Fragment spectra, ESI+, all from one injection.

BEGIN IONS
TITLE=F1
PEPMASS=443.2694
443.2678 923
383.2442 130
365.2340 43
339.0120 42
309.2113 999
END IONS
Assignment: Formula candidates: C21H39N4O4S+ (82% of fragment height). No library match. tR 189 s.

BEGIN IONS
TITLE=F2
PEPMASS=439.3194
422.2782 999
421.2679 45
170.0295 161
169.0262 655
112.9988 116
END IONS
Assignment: Formula candidates: C22H48O6P+ (79% of fragment height). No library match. tR 194 s.

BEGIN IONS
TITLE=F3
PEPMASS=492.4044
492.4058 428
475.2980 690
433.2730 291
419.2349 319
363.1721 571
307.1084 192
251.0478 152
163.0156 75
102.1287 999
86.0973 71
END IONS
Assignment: Small ions: 102.1287 C6H16N+, 86.0973 C5H12N+. No formula scored well. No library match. tR 218 s.

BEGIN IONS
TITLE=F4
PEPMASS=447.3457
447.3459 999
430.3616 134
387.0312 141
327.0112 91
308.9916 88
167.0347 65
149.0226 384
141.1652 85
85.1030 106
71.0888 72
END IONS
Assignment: Ion C28H47O4+, likely [M+H]+ of C28H46O4; structure open. Likely class: Benzene and substituted derivatives. (p = 0.85). tR 315 s.
Peak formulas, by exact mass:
- 447.3459 C28H47O4+ precursor
- 167.0347 C8H7O4+
- 149.0226 C8H5O3+
- 141.1652 C10H21+
- 85.1030 C6H13+

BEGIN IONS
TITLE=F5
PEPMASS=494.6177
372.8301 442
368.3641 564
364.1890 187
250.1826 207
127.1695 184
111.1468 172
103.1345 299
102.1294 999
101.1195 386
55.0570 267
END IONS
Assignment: Small ions: 102.1294 C6H16N+. No formula scored well. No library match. tR 322 s.

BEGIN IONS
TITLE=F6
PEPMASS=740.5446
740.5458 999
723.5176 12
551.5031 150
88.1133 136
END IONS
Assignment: Ion formula probably C38H79NO10P+. (p = 0.55). tR 343 s.
Peak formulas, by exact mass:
- 740.5458 C38H79NO10P+ precursor
- 723.5176 C38H76O10P+
- 551.5031 C35H67O4+

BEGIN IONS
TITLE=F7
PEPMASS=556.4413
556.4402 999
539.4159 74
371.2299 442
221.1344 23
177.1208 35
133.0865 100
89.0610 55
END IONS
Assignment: [M+NH4]+ of C28H58O9; a weak lead is Octaethylene glycol monododecyl ether, CCCCCCCCCCCCOCCOCCOCCOCCOCCOCCOCCOCCO or something close to it. (p = 0.51). tR 398 s.
Candidates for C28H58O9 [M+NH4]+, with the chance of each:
- Octaethylene glycol monododecyl ether, CCCCCCCCCCCCOCCOCCOCCOCCOCCOCCOCCOCCO (0.41)
- something else (0.59)
Peak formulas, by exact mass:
- 556.4402 C28H62NO9+ precursor
- 539.4159 C28H59O9+
- 371.2299 C16H35O9+
- 221.1344 C17H17+
- 133.0865 C6H13O3+
- 89.0610 C4H9O2+

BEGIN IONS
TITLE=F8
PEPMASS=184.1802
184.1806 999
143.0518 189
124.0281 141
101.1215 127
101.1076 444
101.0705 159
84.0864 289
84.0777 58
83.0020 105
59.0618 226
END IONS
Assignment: Ion formula probably C10H22N3+. tR 403 s.

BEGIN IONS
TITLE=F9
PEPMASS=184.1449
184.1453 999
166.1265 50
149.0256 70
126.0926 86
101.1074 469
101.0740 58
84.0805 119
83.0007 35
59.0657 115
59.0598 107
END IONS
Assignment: Ion C9H18N3O+, likely [M+H]+ of C9H17N3O; structure open. (p = 0.78). tR 415 s.
Peak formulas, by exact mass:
- 184.1453 C9H18N3O+ precursor
- 126.0926 C7H12NO+
- 101.1074 C5H13N2+
- 84.0805 C5H10N+
- 59.0598 C2H7N2+

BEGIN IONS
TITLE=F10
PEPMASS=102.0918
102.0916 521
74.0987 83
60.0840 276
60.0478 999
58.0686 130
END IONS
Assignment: Ion formula probably C5H12NO+. tR 421 s.

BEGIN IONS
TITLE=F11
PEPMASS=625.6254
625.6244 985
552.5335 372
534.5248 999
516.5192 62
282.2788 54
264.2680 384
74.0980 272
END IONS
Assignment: Small ions: 74.0980 C4H12N+. Formula candidates: C39H81N2O3+ (50% of fragment height). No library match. tR 426 s.

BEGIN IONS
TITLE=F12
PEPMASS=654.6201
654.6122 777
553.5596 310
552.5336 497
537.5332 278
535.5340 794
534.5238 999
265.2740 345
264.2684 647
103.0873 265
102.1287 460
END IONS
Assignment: Small ions: 103.0873 C4H11N2O+, 102.1287 C6H16N+. No formula scored well. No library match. tR 428 s.

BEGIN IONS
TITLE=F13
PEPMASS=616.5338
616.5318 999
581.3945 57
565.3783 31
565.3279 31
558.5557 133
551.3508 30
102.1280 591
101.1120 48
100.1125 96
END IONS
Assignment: Small ions: 102.1280 C6H16N+, 100.1125 C6H14N+. No formula scored well. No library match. tR 436 s.

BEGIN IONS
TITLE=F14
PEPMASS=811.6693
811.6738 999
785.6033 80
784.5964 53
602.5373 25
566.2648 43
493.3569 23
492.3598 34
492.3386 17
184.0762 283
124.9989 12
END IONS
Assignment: Ion C47H92N2O6P+, likely [M+H]+ of C47H91N2O6P; structure open. (p = 0.95). tR 454 s.
Peak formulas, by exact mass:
- 811.6738 C47H92N2O6P+ precursor
- 184.0762 C12H10NO+

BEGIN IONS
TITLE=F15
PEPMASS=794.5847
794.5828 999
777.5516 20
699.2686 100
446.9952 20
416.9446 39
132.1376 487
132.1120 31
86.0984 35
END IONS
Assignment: Ion formula probably C44H86KNO6P+. This ion alone may not settle the call. (p = 0.58). tR 457 s.
Peak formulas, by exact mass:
- 794.5828 C44H86KNO6P+ precursor
- 777.5516 C44H83KO6P+
- 132.1376 C7H18NO+

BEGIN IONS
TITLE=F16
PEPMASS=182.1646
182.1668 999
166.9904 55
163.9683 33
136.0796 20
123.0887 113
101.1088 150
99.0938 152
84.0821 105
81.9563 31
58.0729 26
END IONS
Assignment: Small ions: 101.1088 C5H13N2+, 84.0821 C5H10N+. Commonly read as 84.0821 (lysine or pipecolate immonium), though other structures fit. No formula scored well. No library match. tR 486 s.

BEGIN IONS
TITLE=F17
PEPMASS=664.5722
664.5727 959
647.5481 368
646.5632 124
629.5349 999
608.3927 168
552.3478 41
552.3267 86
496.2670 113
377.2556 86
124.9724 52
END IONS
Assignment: Precursor loses NH3 to 647.5481, H2O to 646.5632, H2O + NH3 to 629.5349. Formula candidates: C37H78NO8+ (45% of fragment height). If C37H78NO8+: main product ions: 647.5481 C37H75O8+, 646.5632 C37H76NO7+, 629.5349 C37H73O7+, 124.9724 CHO7+. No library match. tR 496 s.

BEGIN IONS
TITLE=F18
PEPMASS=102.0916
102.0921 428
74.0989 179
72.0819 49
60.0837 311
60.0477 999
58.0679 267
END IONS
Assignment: Ion formula probably C5H12NO+. tR 498 s.

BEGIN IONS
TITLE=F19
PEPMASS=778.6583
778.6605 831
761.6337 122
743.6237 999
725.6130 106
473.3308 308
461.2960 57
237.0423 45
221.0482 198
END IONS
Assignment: Precursor loses NH3 to 761.6337, H2O + NH3 to 743.6237. No formula scored well. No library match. tR 522 s.

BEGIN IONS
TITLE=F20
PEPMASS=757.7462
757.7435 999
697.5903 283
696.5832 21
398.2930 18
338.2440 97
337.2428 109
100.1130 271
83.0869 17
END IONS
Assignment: Small ions: 100.1130 C6H14N+, 83.0869 C6H11+. No formula scored well. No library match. tR 554 s.

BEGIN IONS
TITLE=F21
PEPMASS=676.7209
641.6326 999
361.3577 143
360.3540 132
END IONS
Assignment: Reads as inorganic or metal-containing ion. (p = 0.80). tR 555 s.

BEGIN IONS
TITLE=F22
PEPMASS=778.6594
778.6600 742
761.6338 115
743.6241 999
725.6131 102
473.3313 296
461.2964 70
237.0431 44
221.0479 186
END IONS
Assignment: Precursor loses NH3 to 761.6338, H2O + NH3 to 743.6241. No formula scored well. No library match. tR 571 s.

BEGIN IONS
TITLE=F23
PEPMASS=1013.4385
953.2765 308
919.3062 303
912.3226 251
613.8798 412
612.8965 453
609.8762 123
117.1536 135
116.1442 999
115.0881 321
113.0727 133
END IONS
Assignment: Small ions: 116.1442 C7H18N+, 115.0881 C5H11N2O+, 113.0727 C5H9N2O+. No formula scored well. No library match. tR 626 s.

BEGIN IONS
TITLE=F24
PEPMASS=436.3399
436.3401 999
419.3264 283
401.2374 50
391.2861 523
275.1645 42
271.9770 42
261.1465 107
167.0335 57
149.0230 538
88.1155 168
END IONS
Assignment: No formula scored well. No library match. tR 673 s.

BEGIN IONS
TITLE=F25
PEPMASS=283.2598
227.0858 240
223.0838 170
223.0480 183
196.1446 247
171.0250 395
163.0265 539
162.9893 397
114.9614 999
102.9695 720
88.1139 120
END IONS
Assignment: Ion formula probably C18H35O2+. Some main peaks are unassigned, so the spectrum may be mixed. tR 714 s.

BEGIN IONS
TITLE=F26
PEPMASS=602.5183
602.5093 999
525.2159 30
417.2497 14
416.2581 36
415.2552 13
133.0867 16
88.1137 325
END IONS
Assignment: Small ions: 88.1137 C5H14N+. Formula candidates: C38H68NO4+ (42% of fragment height). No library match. tR 722 s.

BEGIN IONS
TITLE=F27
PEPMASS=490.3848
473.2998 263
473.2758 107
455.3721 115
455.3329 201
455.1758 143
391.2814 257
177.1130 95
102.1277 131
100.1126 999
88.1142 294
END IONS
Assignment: Ion C30H52NO4+, likely [M+H]+ of C30H51NO4; structure open. This scan alone may not settle the call. (p = 0.72). tR 738 s.
Peak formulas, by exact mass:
- 391.2814 C24H39O4+
- 102.1277 C6H16N+
- 100.1126 C6H14N+

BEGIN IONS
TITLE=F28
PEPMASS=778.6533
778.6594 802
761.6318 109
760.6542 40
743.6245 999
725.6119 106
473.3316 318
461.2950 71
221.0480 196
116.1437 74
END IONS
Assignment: Precursor loses NH3 to 761.6318. Small ions: 116.1437 C7H18N+. No formula scored well. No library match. tR 768 s.

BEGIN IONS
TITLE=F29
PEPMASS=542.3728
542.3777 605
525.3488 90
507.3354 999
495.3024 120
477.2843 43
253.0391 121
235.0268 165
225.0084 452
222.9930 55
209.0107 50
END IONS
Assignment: Precursor loses H2O + NH3 to 507.3354. Formula candidates: C26H56NO8S+ (79% of fragment height). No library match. tR 789 s.

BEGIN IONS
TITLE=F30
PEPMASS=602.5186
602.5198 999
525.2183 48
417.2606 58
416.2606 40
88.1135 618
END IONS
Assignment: Small ions: 88.1135 C5H14N+. Formula candidates: C38H68NO4+ (54% of fragment height). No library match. tR 854 s.

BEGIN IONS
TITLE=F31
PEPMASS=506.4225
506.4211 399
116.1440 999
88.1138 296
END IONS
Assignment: Formula candidates: C31H56NO4+ (83% of fragment height). Top candidate: [M+H]+ of C31H55NO4. If C31H56NO4+: assigned ions: 116.1440 C7H18N+, 88.1138 C5H14N+. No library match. tR 860 s.

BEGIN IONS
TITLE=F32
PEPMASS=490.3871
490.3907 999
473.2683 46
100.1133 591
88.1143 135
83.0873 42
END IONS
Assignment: Small ions: 100.1133 C6H14N+, 83.0873 C6H11+. Formula candidates: C30H52NO4+ (63% of fragment height). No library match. tR 875 s.

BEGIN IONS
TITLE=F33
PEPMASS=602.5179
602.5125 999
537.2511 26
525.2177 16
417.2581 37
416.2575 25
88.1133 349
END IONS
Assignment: Small ions: 88.1133 C5H14N+. Formula candidates: C38H68NO4+ (41% of fragment height). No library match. tR 880 s.

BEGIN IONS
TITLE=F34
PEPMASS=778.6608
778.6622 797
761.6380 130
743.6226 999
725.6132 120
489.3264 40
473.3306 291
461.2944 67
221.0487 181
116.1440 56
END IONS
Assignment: Precursor loses NH3 to 761.6380, H2O + NH3 to 743.6226. Small ions: 116.1440 C7H18N+. No formula scored well. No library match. tR 926 s.

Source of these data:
Sample: method: positive mode; material: lipid standards; run type: standard
Title: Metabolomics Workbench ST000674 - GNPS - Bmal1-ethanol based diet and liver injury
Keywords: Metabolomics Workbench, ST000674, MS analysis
